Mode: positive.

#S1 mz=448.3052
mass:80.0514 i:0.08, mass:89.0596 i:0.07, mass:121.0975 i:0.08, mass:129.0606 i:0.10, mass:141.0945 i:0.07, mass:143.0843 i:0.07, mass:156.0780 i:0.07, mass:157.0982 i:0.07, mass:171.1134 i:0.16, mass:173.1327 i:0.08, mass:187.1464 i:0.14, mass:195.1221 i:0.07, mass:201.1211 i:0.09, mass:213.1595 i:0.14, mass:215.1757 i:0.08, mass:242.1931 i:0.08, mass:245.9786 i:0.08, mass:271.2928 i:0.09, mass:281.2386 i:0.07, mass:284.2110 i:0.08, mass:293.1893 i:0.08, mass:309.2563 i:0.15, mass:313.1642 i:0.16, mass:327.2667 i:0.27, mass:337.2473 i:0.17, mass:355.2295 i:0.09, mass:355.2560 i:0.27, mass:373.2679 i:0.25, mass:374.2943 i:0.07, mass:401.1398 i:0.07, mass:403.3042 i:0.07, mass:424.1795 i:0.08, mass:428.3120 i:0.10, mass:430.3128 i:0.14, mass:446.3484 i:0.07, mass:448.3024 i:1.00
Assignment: Precursor loses C2H5NO2 to 373.2679. Fragments: 373.2679 C24H37O3+, 327.2667 C23H35O+. Best ion formula, uncertain: C26H42NO5+. Observed at 4.3 min.

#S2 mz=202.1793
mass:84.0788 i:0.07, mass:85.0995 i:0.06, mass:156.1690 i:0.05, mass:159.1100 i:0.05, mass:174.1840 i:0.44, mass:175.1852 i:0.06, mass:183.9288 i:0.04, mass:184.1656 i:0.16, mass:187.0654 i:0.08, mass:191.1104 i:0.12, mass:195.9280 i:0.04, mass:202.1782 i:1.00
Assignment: Precursor loses CO to 174.1840. Likely formula C11H23NO2 ([M+H]+, ion C11H24NO2+). This scan alone may not settle the call. Estimated probability 0.90. Observed at 4.3 min.

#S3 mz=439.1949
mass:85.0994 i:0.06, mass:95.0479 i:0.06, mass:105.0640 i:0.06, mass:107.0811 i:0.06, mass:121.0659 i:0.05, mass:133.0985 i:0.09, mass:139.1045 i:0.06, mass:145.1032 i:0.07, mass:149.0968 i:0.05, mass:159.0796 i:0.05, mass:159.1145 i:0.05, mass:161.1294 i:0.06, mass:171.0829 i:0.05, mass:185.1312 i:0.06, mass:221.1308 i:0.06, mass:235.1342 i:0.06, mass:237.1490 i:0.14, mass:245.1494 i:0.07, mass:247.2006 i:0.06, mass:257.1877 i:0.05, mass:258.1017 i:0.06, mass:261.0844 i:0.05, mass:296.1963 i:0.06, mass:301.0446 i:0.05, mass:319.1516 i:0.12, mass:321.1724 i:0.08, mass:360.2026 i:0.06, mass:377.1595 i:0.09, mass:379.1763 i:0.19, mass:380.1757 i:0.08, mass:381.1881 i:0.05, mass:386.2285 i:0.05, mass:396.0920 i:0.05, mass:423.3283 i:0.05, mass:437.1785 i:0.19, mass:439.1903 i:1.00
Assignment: Best ion formula, uncertain: C20H32NaO9+. This scan alone may not settle the call. Observed at 4.3 min.

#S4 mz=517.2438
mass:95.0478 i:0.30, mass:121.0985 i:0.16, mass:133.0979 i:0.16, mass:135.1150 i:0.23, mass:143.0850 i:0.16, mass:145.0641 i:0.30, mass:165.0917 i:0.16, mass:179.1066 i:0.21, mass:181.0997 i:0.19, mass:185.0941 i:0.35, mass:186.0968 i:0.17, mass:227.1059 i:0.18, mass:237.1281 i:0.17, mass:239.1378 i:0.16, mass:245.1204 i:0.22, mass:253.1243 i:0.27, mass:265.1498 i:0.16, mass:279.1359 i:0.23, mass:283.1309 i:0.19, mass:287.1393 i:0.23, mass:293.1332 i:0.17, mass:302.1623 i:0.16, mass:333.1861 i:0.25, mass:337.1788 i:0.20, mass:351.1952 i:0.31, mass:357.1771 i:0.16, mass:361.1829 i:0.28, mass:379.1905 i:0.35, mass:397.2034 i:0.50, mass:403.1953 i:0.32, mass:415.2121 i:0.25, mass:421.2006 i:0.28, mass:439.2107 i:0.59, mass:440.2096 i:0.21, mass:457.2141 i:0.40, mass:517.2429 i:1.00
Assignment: Precursor loses C6H12O6 to 337.1788. Best ion formula, uncertain: C28H37O9+. Estimated probability 0.83. Observed at 4.3 min.
Ranked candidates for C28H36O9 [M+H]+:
CC(=O)OC1CC2(O)CCC3C(CCC4(C)C(c5ccc(=O)oc5)CCC34O)C2(C=O)CC1OC(C)=O 14%
Penicimeroterpenoid A, COC(=O)C12C(=O)C(C)(O)C(=O)C(C(C)=C1C)C1C34CCC(OC(C)=O)C(C)(C)C3C(CC12C)OC4=O 5%
none of these 81%

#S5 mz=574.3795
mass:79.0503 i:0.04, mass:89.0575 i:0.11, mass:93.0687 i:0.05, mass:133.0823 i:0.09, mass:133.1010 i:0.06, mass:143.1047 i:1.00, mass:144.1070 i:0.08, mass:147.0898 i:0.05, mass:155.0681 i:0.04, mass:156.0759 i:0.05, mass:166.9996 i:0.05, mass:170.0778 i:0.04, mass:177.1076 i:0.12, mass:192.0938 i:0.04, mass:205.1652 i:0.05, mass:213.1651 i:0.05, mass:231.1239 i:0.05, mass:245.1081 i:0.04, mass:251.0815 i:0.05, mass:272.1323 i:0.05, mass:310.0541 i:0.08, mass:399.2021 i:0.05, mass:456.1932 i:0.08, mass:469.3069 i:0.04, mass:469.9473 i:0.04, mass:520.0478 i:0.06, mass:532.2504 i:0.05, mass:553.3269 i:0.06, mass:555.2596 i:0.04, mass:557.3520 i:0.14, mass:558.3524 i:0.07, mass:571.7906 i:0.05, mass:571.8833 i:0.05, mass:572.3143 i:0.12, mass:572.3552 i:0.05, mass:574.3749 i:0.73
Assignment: Precursor loses NH3 to 557.3520. Best ion formula, uncertain: C26H56NO12+. Estimated probability 0.83. Observed at 4.3 min.

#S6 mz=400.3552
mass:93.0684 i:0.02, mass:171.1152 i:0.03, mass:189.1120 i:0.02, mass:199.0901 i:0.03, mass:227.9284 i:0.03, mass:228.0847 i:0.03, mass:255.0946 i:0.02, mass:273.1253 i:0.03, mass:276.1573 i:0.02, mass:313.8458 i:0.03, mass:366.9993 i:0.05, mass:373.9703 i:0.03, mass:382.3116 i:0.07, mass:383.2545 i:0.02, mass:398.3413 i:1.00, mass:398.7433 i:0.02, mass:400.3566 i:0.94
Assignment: The ion is C27H46NO+. This scan alone may not settle the call. Observed at 4.5 min.

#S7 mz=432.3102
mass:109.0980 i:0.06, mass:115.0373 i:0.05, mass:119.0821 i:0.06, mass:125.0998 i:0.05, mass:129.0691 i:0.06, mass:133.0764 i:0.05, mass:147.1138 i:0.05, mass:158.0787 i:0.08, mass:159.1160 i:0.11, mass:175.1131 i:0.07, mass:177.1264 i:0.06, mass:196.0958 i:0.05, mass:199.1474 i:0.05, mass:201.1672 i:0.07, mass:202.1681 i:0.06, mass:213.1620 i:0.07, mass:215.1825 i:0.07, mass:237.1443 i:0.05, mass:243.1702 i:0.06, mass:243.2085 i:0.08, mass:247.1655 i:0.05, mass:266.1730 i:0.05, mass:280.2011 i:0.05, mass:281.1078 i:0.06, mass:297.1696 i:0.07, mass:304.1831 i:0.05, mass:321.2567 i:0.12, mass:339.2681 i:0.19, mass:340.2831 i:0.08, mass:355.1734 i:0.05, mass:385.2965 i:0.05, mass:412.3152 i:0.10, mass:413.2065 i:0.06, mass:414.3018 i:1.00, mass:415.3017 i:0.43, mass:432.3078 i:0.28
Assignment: The ion is C26H42NO4+. Observed at 4.5 min.

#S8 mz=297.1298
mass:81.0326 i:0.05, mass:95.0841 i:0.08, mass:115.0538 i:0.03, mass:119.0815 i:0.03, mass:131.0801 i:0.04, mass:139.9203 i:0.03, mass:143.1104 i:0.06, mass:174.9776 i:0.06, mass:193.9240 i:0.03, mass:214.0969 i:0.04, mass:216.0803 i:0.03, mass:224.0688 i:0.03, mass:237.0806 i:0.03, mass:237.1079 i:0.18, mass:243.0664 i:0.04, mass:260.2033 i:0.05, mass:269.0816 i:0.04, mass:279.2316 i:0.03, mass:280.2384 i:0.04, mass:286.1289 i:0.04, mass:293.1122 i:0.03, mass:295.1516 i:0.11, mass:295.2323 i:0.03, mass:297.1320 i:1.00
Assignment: Precursor loses C2H4O2 to 237.1079. Low-mass fragments fit 115.0538 C9H7+. Observed at 4.3 min.

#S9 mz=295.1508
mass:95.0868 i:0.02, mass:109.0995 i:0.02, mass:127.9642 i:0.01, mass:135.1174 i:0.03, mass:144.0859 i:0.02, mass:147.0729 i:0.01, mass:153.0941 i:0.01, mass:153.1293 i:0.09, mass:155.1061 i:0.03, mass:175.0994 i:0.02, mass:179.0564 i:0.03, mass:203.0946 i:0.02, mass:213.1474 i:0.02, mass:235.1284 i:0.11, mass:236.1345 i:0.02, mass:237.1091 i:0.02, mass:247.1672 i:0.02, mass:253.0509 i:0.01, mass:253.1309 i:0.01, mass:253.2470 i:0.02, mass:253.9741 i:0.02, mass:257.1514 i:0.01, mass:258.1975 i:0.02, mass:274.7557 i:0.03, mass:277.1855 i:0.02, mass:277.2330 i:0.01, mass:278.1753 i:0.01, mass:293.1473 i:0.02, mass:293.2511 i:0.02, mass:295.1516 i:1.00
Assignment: Precursor loses C2H4O2 to 235.1284. Fragment formulas: 235.1284 C12H20NaO3+, 213.1474 C12H21O3+, 155.1061 C9H15O2+, 109.0995 C8H13+. Likely formula C14H24O5 ([M+Na]+, ion C14H24NaO5+). Observed at 4.3 min.

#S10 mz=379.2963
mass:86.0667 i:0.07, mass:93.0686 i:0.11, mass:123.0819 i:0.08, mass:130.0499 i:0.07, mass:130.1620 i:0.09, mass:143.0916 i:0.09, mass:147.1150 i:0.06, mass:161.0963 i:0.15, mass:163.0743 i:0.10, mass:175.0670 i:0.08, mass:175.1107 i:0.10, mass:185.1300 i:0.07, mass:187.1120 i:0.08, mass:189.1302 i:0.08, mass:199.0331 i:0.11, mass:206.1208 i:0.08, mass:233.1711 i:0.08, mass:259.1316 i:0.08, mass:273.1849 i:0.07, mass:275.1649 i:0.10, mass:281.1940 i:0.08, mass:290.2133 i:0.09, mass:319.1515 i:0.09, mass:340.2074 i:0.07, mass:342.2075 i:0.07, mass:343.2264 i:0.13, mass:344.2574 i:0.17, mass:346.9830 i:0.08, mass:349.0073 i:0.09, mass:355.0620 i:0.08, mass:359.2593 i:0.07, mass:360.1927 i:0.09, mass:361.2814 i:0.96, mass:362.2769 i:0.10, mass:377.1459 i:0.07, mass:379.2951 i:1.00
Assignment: Precursor loses H2O to 361.2814, H2O + NH3 to 344.2574. Best ion formula, uncertain: C22H39N2O3+. This scan alone may not settle the call. Estimated probability 0.86. Observed at 4.4 min.

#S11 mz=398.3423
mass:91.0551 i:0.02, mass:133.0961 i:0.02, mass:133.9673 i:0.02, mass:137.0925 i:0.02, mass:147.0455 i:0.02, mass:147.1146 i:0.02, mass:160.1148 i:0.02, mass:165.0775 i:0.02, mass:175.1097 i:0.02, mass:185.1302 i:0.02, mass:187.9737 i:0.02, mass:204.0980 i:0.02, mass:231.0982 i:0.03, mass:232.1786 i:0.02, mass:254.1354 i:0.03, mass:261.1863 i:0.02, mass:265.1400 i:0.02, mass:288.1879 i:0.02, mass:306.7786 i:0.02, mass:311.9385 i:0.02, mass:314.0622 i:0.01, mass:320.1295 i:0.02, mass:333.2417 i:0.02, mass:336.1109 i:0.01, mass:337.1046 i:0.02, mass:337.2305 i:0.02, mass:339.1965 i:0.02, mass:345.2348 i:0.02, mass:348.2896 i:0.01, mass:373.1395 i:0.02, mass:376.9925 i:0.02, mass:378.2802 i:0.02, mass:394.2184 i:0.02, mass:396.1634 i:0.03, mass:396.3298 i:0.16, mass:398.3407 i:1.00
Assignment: The ion is C27H44NO+. This scan alone may not settle the call. Observed at 4.4 min.

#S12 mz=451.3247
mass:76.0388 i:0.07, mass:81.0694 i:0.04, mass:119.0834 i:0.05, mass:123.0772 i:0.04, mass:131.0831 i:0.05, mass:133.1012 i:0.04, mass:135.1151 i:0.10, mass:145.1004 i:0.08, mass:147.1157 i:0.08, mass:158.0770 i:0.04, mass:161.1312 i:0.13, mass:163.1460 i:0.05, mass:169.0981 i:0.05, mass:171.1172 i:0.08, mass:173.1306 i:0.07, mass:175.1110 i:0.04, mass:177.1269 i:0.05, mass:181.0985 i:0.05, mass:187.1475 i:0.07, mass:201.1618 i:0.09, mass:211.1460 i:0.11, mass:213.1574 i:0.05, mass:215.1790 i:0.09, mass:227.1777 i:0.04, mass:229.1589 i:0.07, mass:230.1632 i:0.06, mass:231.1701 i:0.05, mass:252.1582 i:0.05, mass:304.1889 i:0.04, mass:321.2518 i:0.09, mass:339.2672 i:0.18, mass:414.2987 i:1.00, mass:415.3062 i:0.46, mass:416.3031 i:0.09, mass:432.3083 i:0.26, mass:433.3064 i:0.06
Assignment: Low-mass fragments fit 161.1312 C12H17+, 147.1157 C11H15+, 145.1004 C11H13+, 76.0388 C2H6NO2+. Observed at 4.5 min.

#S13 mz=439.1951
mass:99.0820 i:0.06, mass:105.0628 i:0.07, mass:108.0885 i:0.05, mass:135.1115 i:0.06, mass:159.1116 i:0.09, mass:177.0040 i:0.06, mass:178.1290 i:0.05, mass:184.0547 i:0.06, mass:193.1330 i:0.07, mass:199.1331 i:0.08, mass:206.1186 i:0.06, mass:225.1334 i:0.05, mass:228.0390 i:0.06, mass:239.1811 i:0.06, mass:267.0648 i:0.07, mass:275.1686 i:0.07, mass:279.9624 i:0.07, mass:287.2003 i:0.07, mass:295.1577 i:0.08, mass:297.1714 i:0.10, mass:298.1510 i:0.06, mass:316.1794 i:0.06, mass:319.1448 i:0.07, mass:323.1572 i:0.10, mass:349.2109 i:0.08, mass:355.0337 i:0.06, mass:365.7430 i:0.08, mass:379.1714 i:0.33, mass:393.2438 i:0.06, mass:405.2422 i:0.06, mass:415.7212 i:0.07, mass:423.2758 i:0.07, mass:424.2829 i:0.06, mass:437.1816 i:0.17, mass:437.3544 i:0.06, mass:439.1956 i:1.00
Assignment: Precursor loses C2H4O2 to 379.1714. Observed at 4.3 min.

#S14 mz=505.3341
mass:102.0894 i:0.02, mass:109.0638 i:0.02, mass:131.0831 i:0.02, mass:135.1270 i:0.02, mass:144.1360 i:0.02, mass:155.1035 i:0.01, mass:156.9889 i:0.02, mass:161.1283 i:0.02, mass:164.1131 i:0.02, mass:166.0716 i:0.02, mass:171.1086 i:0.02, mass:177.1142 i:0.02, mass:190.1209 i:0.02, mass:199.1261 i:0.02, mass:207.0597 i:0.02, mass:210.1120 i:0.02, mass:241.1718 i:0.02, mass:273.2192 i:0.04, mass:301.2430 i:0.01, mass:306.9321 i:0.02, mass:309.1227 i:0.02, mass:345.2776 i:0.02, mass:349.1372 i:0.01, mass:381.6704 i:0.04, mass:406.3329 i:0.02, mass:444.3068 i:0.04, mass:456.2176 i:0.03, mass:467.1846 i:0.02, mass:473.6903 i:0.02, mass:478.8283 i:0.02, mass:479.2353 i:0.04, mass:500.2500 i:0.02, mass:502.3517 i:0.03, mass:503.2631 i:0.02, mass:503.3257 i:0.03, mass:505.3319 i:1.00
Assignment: Best ion formula, uncertain: C26H49O9+. This scan alone may not settle the call. Observed at 4.4 min.

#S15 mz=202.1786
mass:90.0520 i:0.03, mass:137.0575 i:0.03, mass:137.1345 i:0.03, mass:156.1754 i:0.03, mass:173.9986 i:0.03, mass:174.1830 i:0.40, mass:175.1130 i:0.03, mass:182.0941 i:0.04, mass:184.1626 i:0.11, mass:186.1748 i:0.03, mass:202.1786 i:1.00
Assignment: Precursor loses CO to 174.1830. Likely formula C11H23NO2 ([M+H]+, ion C11H24NO2+). This scan alone may not settle the call. Estimated probability 0.85. Observed at 4.4 min.

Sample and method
Organism: Homo sapiens
MS platform: maXis
Study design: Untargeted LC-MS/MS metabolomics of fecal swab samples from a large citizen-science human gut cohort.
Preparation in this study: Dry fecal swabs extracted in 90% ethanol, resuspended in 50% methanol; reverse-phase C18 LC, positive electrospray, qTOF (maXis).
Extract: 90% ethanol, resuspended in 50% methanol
Material: feces
Clinical group: unhealthy (not otherwise specified)
Data set: AmericanGut3K dataset
Accession: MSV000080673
